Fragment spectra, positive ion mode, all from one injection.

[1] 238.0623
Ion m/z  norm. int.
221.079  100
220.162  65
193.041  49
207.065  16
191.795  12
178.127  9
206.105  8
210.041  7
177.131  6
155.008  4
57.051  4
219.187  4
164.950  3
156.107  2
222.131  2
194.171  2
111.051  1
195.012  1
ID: The ion is C12H13ClNO2+. A better scan would help confirm this. Some main peaks are unassigned, so the spectrum may be mixed. It comes off at 313 s.

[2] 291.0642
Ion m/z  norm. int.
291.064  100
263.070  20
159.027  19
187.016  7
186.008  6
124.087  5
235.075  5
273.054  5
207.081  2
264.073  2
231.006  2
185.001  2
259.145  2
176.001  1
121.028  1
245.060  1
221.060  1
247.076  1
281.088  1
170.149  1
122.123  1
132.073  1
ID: Best ion formula, uncertain: C18H11O4+. It comes off at 313 s.

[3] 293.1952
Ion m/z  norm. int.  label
101.059  100  C5H9O2+ loss of C9H20O4
189.014  21
200.047  20
265.086  13
199.039  13
275.070  9
124.086  7
188.006  6
121.028  6  C7H5O2+ loss of C7H24O4
275.199  5
233.003  5
174.076  3
219.072  3
111.875  2
ID: C14H29O6+; most likely C14H28O6 as [M+H]+. No structure assigned. A better scan would help confirm this. Confidence 0.77. It comes off at 318 s.

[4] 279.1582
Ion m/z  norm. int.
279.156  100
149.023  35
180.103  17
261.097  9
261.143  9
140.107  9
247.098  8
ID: C16H23O4+; most likely C16H22O4 as [M+H]+. No structure assigned. It comes off at 321 s.

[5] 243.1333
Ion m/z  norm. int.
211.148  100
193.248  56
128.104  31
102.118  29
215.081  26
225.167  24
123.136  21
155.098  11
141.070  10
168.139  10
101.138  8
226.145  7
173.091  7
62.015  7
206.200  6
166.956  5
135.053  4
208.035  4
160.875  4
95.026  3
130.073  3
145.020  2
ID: Best ion formula, uncertain: C11H19N2O4+. A better scan would help confirm this. Some main peaks are unassigned, so the spectrum may be mixed. It comes off at 327 s.

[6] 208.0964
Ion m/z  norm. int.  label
136.015  100  C7H4O3+•
180.091  45
190.189  33
162.100  14
191.188  9
164.151  8
149.104  8
166.945  6
124.996  3
95.096  2
ID: Best ion formula, uncertain: C11H14NO3+. Confidence 0.68. It comes off at 329 s.

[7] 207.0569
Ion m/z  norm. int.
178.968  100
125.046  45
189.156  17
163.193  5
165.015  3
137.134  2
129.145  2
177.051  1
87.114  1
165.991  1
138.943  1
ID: The ion is C12H12ClO+. A better scan would help confirm this. Some main peaks are unassigned, so the spectrum may be mixed. It comes off at 338 s.

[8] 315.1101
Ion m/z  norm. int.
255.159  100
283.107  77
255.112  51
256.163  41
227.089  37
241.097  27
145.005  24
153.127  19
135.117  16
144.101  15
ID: Small ions: 153.127 C10H17O+, 135.117 C10H15+. It comes off at 338 s.

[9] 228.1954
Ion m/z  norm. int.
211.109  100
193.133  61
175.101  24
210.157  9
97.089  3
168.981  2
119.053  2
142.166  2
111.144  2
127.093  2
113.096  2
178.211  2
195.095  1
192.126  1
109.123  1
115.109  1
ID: The ion is C13H26NO2+. A better scan would help confirm this. Some main peaks are unassigned, so the spectrum may be mixed. It comes off at 342 s.

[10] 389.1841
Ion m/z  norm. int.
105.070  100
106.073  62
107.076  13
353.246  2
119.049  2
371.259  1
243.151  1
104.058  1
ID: Small ions: 105.070 C8H9+. Ranked ion formulas (unconfirmed): C24H25N2O3+ 0.53. If right, neutral C24H24N2O3, [M+H]+. It comes off at 400 s.

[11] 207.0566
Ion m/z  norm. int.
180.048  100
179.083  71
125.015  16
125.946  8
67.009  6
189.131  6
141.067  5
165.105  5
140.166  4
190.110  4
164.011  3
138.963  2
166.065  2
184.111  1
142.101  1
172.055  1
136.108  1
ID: The ion is C12H12ClO+. A better scan would help confirm this. Some main peaks are unassigned, so the spectrum may be mixed. It comes off at 403 s.

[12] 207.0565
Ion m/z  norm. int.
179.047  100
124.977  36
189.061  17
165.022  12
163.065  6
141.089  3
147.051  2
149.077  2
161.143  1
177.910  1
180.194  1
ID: The ion is C12H12ClO+. A better scan would help confirm this. Some main peaks are unassigned, so the spectrum may be mixed. It comes off at 411 s.

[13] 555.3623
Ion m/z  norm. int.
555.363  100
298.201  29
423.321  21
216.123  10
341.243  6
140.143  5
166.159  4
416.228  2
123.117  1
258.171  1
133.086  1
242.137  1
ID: Mass differences fit C5H8O4 to 423.321. Ranked ion formulas (unconfirmed): C29H51N2O8+ 0.51. Under C29H51N2O8+: fragments: 423.321 C24H43N2O4+, 416.228 C20H34NO8+, 341.243 C18H33N2O4+, 298.201 C16H28NO4+, 216.123 C10H18NO4+, 166.159 C11H20N+, 140.143 C9H18N+, 123.117 C9H15+. It comes off at 411 s.

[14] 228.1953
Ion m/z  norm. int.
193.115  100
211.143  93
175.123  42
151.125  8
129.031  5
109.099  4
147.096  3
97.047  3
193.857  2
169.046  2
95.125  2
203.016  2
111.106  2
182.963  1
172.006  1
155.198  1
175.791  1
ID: Best ion formula, uncertain: C13H26NO2+. A better scan would help confirm this. Some main peaks are unassigned, so the spectrum may be mixed. It comes off at 414 s.

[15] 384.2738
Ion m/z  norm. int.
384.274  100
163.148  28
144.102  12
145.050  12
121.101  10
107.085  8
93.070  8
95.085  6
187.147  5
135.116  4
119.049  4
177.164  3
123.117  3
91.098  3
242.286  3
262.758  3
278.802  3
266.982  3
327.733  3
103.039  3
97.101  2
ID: Small ions: 163.148 C12H19+, 144.102 C7H14NO2+, 135.116 C10H15+, 123.117 C9H15+, 121.101 C9H13+, 107.085 C8H11+, 103.039 C4H7O3+, 97.101 C7H13+, 95.085 C7H11+, 93.070 C7H9+. It comes off at 423 s.

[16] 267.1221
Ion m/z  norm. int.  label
119.049  100  C8H7O+ loss of C6H12O4
224.979  88
121.065  46  C8H9O+ loss of C6H10O4
267.119  16
249.181  15
93.069  14  C7H9+ loss of C7H10O5
111.044  13  C6H7O2+ loss of C8H12O3
225.184  12
239.123  9
129.053  8
137.059  7  C8H9O2+ loss of C6H10O3
108.979  5
ID: Best ion formula, uncertain: C14H19O5+. Confidence 0.59. It comes off at 431 s.

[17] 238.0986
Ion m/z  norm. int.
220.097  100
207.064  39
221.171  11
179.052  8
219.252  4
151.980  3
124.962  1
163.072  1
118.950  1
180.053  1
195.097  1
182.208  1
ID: The ion is C13H17ClNO+. A better scan would help confirm this. Some main peaks are unassigned, so the spectrum may be mixed. It comes off at 443 s.

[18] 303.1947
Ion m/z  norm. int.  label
233.117  100  C14H17O3+ loss of C5H10
303.195  42  precursor
280.886  27
205.122  22  C13H17O2+ loss of C6H10O
298.898  11
187.112  8  C13H15O+ loss of C6H12O2
163.112  7  C11H15O+ loss of C8H12O2
203.005  5
145.101  5  C11H13+ loss of C8H14O3
221.015  4
217.169  4
285.083  3
143.907  3
150.107  3
248.051  3
ID: Best ion formula, uncertain: C19H27O3+. Confidence 0.85. It comes off at 475 s.

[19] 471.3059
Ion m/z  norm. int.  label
102.091  100  C5H12NO+
471.305  62  precursor
123.117  18  C9H15+
128.107  6  C7H14NO+
184.168  6  C11H22NO+
424.303  5
302.195  3
179.094  2
131.054  2
154.174  2
249.843  2
147.896  2
311.262  2
ID: C24H43N2O7+; most likely C24H42N2O7 as [M+H]+. No structure assigned. Confidence 0.78. It comes off at 484 s.

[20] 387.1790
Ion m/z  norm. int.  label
105.070  100  C8H9+
331.130  44
145.049  6  C6H9O4+
189.164  3
183.174  3
118.950  2
305.344  2
94.118  2
114.055  2
ID: C22H27O6+; most likely C22H26O6 as [M+H]+. No structure assigned. A better scan would help confirm this. Confidence 0.73. It comes off at 491 s.
Structure candidates for C22H26O6 [M+H]+, most likely first: Cc1ccc(C2OC3COC(c4ccc(C)cc4)OC3C(C(O)CO)O2)cc1 41% | something else 59%

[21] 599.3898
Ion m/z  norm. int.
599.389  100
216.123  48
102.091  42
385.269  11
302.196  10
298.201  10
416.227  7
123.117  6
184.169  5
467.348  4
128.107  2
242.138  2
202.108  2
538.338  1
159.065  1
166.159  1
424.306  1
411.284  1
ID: Small ions: 123.117 C9H15+. Ranked ion formulas (unconfirmed): C31H55N2O9+ 0.18. It comes off at 508 s.

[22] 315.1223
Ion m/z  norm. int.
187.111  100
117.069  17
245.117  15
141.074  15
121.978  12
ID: Ranked ion formulas (unconfirmed): C18H19O5+ 0.77. If right, neutral C18H18O5, [M+H]+. Under C18H19O5+: main product ions: 245.117 C15H17O3+, 187.111 C13H15O+, 117.069 C9H9+. It comes off at 510 s.

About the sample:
Species: Papio anubis
Acquired on: LTQ Orbitrap Velos (Thermo Scientific)
Preparation in this study: Lipid extraction from fetal left ventricle tissue; nanoACQUITY UPLC HSS T3 reverse-phase column, positive ESI, LTQ Orbitrap Velos, m/z 200-2000.
Run details: material: fetal cardiac tissue
Study: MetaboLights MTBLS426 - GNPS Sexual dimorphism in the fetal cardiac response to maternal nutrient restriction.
